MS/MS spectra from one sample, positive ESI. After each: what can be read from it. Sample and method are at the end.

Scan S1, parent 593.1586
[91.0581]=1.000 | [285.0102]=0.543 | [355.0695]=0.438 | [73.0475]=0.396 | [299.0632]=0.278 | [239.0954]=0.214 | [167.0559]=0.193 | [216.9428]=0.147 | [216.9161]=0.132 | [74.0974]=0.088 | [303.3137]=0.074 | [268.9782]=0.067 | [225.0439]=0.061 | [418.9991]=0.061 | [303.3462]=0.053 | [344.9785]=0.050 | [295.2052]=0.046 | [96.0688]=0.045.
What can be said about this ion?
Likely siloxane background ion. (p = 0.95). Observed at 447 s.

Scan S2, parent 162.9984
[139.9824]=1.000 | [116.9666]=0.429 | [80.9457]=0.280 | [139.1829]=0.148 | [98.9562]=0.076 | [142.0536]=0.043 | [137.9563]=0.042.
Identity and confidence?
Likely inorganic or metal-containing ion. (p = 0.80). Observed at 425 s.

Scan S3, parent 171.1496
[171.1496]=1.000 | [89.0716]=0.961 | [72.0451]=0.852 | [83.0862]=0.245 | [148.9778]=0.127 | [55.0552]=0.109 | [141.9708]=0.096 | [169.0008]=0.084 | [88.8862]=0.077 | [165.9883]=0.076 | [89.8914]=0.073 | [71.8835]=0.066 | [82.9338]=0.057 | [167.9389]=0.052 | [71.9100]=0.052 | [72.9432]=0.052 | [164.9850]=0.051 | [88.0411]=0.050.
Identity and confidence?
Ion C9H19N2O+, likely [M+H]+ of C9H18N2O; structure open. A better scan would help confirm this. (p = 0.85). Observed at 413 s.
Annotated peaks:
55.0552 C4H7+ loss of C5H12N2O
72.0451 C3H6NO+ loss of C6H13N
83.0862 C6H11+ loss of C3H8N2O
89.0716 C3H9N2O+ loss of C6H10
171.1496 C9H19N2O+ precursor
Ranked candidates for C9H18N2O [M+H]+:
3-Cyclohexyl-1,1-dimethylurea, CN(C)C(=O)NC1CCCCC1 (0.26)
none of these (0.74)

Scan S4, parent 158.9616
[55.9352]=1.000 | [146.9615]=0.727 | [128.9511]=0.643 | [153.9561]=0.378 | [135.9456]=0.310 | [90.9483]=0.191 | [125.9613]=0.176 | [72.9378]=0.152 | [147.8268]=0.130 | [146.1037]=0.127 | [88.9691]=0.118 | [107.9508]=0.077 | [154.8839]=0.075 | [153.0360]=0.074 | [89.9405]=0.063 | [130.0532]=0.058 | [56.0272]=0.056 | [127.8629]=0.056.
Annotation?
Likely inorganic or metal-containing ion. (p = 0.80). Observed at 389 s.

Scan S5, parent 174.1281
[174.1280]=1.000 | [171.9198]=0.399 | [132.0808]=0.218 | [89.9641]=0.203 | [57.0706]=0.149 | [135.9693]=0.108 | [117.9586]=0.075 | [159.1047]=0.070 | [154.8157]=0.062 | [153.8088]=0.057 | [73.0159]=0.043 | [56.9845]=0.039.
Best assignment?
The ion is C12H16N+. A better scan would help confirm this. Observed at 403 s.

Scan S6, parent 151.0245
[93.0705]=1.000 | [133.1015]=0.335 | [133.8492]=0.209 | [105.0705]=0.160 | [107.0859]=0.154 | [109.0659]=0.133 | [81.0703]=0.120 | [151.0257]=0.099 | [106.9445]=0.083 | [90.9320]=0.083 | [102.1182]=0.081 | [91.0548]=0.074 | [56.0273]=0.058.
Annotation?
No formula scored well. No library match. Observed at 425 s.

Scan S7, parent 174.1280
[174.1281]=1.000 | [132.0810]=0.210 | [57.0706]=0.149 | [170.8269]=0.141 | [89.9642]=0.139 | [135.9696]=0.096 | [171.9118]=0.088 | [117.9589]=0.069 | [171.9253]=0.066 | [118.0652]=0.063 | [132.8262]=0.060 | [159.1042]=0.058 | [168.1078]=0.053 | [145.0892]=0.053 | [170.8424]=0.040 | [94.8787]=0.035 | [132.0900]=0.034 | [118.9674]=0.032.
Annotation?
Tentatively 2,2,4-Trimethyl-1,2-dihydroquinoline, CC1=CC(C)(C)Nc2ccccc21 (C12H15N, [M+H]+). Observed at 448 s.

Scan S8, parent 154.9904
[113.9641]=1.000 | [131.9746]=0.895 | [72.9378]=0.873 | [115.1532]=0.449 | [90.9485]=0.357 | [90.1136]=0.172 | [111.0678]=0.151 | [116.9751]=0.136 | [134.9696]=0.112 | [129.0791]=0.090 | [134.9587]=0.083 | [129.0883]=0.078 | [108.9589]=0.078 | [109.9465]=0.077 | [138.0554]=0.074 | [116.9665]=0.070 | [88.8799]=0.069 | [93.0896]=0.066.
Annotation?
Likely inorganic or metal-containing ion. (p = 0.80). Observed at 435 s.

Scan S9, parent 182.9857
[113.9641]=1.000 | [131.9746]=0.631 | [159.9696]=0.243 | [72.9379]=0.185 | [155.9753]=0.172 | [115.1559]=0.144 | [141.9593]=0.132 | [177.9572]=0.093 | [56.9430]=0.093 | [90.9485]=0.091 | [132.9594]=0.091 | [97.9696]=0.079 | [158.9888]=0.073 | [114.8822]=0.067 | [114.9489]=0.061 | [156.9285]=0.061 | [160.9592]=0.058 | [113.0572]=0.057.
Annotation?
Likely inorganic or metal-containing ion. (p = 0.80). Observed at 437 s.

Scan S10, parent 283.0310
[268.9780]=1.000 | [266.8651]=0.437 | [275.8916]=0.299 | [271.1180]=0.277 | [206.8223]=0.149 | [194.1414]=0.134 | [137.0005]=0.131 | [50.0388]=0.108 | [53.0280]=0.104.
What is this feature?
Likely inorganic or metal-containing ion. A better scan would help confirm this. (p = 0.78). Observed at 424 s.

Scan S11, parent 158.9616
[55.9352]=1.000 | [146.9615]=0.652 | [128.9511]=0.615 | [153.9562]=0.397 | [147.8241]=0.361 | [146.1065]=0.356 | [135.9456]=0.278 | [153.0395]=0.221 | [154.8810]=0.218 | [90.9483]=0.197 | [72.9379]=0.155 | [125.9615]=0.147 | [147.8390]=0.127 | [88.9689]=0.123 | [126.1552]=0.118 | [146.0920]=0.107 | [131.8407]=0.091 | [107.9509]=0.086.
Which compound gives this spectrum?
Likely inorganic or metal-containing ion. (p = 0.80). Observed at 434 s.

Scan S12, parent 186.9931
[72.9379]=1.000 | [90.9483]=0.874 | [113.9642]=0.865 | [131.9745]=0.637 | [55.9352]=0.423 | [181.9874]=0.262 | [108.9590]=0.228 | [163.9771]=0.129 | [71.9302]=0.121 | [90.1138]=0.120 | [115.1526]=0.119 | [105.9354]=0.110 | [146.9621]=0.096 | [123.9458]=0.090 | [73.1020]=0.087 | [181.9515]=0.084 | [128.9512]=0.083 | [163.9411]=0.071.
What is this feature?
Likely inorganic or metal-containing ion. (p = 0.80). Observed at 437 s.

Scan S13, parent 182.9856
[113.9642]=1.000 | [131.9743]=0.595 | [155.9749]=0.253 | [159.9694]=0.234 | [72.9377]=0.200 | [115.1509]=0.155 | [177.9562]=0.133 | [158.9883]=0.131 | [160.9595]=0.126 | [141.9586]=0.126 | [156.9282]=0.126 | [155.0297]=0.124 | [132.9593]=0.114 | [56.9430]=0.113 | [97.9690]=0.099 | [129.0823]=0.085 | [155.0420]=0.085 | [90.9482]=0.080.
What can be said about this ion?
Likely inorganic or metal-containing ion. (p = 0.80). Observed at 400 s.

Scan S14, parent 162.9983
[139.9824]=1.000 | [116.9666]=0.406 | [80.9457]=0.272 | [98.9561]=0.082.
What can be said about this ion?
Likely inorganic or metal-containing ion. (p = 0.80). Observed at 387 s.

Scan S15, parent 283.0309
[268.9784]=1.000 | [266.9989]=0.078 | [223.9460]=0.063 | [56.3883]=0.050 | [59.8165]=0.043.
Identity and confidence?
Likely inorganic or metal-containing ion. A better scan would help confirm this. (p = 0.78). Observed at 413 s.

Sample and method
MS platform: Q Exactive HF
Run type: standard
Title: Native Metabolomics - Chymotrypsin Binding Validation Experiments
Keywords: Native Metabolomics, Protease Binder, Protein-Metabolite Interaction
